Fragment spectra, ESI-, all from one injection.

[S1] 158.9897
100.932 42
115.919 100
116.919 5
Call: Reads as inorganic or metal-containing ion. Estimated probability 0.80. The spectrum may be mixed. RT = 20.8 min Energy setting: 21.5.

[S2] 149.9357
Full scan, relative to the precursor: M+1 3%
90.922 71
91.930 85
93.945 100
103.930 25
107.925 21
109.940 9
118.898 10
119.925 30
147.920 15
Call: Reads as inorganic or metal-containing ion. Estimated probability 0.80. RT = 20.8 min Energy setting: 21.5.

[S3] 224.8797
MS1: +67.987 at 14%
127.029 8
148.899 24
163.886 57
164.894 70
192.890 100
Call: Reads as inorganic or metal-containing ion. Estimated probability 0.80. RT = 20.8 min Energy setting: 21.5.

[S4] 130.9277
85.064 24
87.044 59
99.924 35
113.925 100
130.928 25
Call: Reads as inorganic or metal-containing ion. Estimated probability 0.80. The spectrum may be mixed. RT = 20.8 min Energy setting: 21.5.

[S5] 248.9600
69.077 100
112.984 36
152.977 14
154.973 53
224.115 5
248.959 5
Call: Reads as inorganic or metal-containing ion. A better scan would help confirm this. Estimated probability 0.78. RT = 20.8 min Energy setting: 21.5.

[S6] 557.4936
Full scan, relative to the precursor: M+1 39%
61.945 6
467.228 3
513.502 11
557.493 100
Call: Best ion formula, uncertain: C37H65O3-. RT = 20.8 min Energy setting: 21.5.

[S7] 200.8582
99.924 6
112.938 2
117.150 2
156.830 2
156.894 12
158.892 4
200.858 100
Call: Reads as inorganic or metal-containing ion. Estimated probability 0.80. RT = 20.8 min Energy setting: 21.5.

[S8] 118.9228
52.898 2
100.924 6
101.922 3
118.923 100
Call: Reads as inorganic or metal-containing ion. A better scan would help confirm this. Estimated probability 0.78. RT = 20.8 min Energy setting: 21.5.

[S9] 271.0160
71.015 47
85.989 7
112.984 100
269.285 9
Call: Reads as inorganic or metal-containing ion. A better scan would help confirm this. Estimated probability 0.78. RT = 20.8 min Energy setting: 21.5.

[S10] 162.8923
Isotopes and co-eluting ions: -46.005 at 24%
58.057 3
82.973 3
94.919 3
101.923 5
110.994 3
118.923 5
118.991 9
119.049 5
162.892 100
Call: Reads as inorganic or metal-containing ion. A better scan would help confirm this. Estimated probability 0.78. RT = 20.8 min Energy setting: 21.5.

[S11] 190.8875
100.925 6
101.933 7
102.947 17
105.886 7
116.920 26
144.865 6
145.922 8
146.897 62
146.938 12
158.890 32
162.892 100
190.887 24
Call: Reads as inorganic or metal-containing ion. Estimated probability 0.80. The spectrum may be mixed. RT = 20.8 min Energy setting: 21.5.

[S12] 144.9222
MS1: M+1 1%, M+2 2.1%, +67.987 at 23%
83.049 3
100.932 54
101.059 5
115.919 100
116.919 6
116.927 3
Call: Reads as inorganic or metal-containing ion. Estimated probability 0.80. RT = 20.8 min Energy setting: 21.5.

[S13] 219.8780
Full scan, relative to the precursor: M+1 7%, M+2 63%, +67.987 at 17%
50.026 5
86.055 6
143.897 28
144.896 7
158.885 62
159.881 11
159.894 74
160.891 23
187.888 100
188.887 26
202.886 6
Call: Reads as inorganic or metal-containing ion. Estimated probability 0.80. RT = 20.8 min Energy setting: 21.5.

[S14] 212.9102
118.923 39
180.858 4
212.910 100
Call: Reads as inorganic or metal-containing ion. Estimated probability 0.80. RT = 20.8 min Energy setting: 21.5.

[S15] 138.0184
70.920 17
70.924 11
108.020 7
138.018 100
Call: Reads as inorganic or metal-containing ion. A better scan would help confirm this. Estimated probability 0.78. RT = 20.8 min Energy setting: 21.5.

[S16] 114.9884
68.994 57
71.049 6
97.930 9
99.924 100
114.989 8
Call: Reads as inorganic or metal-containing ion. A better scan would help confirm this. Estimated probability 0.78. The spectrum may be mixed. RT = 20.8 min Energy setting: 21.5.

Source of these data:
Organism: Solanum lycopersicum
Mass spectrometer: Thermo Q Exactive Plus Orbitrap
Study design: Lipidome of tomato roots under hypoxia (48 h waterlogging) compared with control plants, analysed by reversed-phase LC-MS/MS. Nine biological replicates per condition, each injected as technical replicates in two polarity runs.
Method: C30 reversed phase, negative mode
Extract: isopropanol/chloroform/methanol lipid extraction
Treatment: hypoxia (48 h waterlogging)
Material: roots
Strain: Moneymaker
Data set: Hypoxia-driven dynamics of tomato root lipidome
